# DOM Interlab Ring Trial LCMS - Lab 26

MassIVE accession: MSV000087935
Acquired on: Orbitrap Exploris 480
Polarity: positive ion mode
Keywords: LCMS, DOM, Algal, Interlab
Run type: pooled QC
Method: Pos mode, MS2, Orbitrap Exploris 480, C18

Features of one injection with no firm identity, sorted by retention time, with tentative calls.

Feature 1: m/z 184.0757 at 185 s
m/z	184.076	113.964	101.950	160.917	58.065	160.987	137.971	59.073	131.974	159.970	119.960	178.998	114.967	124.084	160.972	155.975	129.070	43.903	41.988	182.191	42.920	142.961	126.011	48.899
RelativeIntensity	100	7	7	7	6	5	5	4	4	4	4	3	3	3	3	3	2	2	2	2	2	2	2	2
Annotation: Reads as inorganic or metal-containing ion. A better scan would help confirm this. Estimated probability 0.78.

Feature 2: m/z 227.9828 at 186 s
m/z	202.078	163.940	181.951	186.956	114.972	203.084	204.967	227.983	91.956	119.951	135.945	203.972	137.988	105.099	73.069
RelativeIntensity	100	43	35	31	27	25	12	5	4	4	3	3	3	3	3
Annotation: Reads as inorganic or metal-containing ion. Estimated probability 0.80.

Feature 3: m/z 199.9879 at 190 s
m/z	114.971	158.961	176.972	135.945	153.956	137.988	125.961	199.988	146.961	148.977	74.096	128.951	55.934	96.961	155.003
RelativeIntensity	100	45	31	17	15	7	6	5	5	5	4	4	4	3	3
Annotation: Reads as inorganic or metal-containing ion. Estimated probability 0.80.

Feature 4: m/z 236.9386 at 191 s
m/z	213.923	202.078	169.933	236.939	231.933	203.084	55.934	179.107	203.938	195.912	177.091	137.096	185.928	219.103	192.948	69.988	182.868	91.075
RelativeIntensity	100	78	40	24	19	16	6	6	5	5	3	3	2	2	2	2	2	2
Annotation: Reads as inorganic or metal-containing ion. Estimated probability 0.80.

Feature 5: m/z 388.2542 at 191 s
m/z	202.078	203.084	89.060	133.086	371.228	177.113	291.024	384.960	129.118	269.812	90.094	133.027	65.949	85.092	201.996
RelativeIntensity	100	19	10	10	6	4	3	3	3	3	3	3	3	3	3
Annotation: Tentative composition C16H38NO9+.

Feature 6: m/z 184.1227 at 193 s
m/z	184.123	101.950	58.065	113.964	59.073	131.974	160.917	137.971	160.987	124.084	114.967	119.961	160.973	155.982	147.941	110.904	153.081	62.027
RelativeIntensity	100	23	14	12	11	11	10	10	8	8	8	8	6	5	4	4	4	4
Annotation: Neutral losses: CH5N to 153.081. No formula scored well. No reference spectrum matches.

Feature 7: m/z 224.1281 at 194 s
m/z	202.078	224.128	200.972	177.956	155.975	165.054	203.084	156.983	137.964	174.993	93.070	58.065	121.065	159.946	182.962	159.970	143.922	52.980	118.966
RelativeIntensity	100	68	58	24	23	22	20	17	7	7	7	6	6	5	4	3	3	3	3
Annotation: Tentative composition C12H18NO3+. This ion alone may not settle the call. Much of the strong signal is not assigned to this ion.

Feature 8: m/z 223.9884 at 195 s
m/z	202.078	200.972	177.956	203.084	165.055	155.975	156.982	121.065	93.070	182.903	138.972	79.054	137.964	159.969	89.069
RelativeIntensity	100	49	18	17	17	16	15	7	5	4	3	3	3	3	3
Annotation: Reads as metal adduct ion. Estimated probability 0.80.

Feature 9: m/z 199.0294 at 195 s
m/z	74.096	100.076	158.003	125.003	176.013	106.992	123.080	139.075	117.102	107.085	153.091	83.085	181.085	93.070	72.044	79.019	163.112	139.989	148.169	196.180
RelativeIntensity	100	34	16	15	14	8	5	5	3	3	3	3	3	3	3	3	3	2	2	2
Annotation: No formula scored well. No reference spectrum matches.

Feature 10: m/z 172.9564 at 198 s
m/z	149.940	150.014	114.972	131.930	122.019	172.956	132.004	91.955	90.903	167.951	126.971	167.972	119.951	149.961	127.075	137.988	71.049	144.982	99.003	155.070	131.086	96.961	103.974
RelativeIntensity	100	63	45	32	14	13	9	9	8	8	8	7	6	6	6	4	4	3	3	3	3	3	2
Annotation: Reads as inorganic or metal-containing ion. Estimated probability 0.80.

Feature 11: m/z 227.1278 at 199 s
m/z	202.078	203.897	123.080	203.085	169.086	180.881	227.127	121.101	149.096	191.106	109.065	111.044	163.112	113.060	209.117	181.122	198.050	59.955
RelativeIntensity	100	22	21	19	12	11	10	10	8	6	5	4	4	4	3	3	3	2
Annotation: Likely formula C12H18O4 ([M+H]+, ion C12H19O4+). Much of the strong signal is not assigned to this ion.

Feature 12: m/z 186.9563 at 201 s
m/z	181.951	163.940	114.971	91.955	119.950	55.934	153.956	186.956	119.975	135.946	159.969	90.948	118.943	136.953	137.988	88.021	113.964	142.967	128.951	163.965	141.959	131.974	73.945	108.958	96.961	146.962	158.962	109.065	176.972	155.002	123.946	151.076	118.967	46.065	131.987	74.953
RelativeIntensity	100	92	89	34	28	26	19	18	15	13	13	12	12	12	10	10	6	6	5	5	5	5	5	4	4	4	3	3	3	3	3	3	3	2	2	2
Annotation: Reads as inorganic or metal-containing ion. Estimated probability 0.80.

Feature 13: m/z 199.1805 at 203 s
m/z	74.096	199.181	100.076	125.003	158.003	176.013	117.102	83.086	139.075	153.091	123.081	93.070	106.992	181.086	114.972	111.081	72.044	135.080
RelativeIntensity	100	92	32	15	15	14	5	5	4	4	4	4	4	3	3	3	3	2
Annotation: [M+H]+ of C11H22N2O; a weak lead is 3-cyclohexyl-1,1-diethylurea, CCN(CC)C(=O)NC1CCCCC1 or something close to it. Likely class: Organic carbonic acids and derivatives. Estimated probability 0.50.
Ranked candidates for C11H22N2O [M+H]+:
0.47 3-cyclohexyl-1,1-diethylurea, CCN(CC)C(=O)NC1CCCCC1
0.53 not listed
Annotated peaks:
74.096 = C4H12N+
83.086 = C6H11+
100.076 = C5H10NO+ loss of C6H13N
117.102 = C5H13N2O+ loss of C6H10
199.181 = C11H23N2O+ precursor

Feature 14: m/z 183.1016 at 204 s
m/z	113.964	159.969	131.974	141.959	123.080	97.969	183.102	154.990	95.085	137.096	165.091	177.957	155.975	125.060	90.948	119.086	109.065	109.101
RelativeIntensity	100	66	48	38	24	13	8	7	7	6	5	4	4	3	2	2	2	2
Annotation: Tentative composition C10H15O3+. This ion alone may not settle the call. Much of the strong signal is not assigned to this ion.

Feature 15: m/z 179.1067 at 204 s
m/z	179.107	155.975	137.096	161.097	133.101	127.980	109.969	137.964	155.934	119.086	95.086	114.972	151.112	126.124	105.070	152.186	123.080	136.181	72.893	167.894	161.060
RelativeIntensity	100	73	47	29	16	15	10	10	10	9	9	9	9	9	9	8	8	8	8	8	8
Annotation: Composition C11H15O2+; not identified further. A better scan would help confirm this.
